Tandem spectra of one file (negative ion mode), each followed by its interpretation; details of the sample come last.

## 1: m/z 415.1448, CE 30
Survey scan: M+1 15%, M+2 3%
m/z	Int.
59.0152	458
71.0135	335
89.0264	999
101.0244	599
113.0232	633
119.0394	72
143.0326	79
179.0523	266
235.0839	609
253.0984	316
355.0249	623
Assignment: Small ions: 101.0244 C4H5O3-, 71.0135 C3H3O2-. Retention 418 s.

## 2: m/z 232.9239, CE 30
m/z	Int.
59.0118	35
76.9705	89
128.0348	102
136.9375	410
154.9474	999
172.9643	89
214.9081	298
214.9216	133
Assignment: Reads as inorganic or metal-containing ion. Confidence 0.80. The spectrum may be mixed. Retention 419 s.

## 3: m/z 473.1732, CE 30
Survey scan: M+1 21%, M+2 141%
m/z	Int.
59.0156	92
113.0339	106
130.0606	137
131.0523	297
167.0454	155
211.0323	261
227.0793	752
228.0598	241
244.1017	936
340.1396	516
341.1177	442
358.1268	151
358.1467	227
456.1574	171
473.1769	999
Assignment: Ion C16H25N8O9-, likely [M-H]- of C16H26N8O9; structure open. A better scan would help confirm this. Confidence 0.91. Retention 419 s.
Possible structures for C16H26N8O9 [M-H]- (probability): NCC(=O)NCC(=O)NC(CC(N)=O)C(=O)NC(CC(N)=O)C(=O)NC(CC(N)=O)C(=O)O, p=7% | NC(=O)CC(N)C(=O)NC(CC(N)=O)C(=O)NC(CC(N)=O)C(=O)NC(CC(N)=O)C(=O)O (in silico), p=5% | NC(=O)CC(N)C(=O)NCC(=O)NCC(=O)NC(CC(N)=O)C(=O)NC(CC(N)=O)C(=O)O, p=5% | NCC(=O)NCC(=O)NCC(=O)NCC(=O)NCC(=O)NCC(=O)NCC(=O)NCC(=O)O, p=4% | NCC(=O)NCC(=O)NCC(=O)NCC(=O)NC(CC(N)=O)C(=O)NC(CC(N)=O)C(=O)O, p=3% | other, p=76%
Fragment ions: 473.1769 C16H25N8O9- (precursor) | 358.1467 C12H20N7O6- | 167.0454 C7H7N2O3-

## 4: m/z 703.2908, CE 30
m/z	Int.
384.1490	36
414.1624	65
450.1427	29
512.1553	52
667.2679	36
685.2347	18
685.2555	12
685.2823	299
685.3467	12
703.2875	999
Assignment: Losses from the precursor: H2O to 685.2823, 2 H2O to 667.2679. Retention 423 s.

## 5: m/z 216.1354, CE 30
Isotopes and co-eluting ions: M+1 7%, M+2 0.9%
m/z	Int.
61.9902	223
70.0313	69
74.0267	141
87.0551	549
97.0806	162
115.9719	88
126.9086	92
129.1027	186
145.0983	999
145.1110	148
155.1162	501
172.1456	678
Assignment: Tentative composition C9H18N3O3-. A better scan would help confirm this. Confidence 0.72. Retention 432 s.
Fragment ions: 172.1456 C8H18N3O- | 145.0983 C6H13N2O2- | 129.1027 C6H13N2O-

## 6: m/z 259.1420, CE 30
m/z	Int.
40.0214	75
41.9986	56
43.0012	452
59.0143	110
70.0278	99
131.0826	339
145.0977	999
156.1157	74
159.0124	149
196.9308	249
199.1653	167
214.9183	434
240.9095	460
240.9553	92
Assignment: Small ions: 145.0977 C6H13N2O2-, 131.0826 C5H11N2O2-, 59.0143 C2H3O2-. The spectrum may be mixed. Retention 432 s.

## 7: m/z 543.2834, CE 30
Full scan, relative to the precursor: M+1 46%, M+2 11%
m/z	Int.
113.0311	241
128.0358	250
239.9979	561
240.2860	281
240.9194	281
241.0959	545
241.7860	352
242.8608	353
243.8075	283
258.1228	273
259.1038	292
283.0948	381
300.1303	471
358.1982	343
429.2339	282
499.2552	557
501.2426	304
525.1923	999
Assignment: Small ions: 128.0358 C5H6NO3-. Retention 435 s.

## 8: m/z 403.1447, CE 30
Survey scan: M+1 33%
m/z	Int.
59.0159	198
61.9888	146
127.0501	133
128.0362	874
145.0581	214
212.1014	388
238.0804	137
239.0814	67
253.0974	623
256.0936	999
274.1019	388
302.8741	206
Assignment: Tentative composition C15H23N4O9-. Confidence 0.78. Retention 448 s.
Fragment ions: 256.0936 C10H14N3O5- | 128.0362 C5H6NO3-

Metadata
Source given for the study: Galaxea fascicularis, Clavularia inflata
Mass spectrometer: ABI Sciex 6600 TripleTOF
Treatment: control (27 °C)
Material: whole coral holobiont
Time: 72 h
Method: HILIC, negative mode
Sample: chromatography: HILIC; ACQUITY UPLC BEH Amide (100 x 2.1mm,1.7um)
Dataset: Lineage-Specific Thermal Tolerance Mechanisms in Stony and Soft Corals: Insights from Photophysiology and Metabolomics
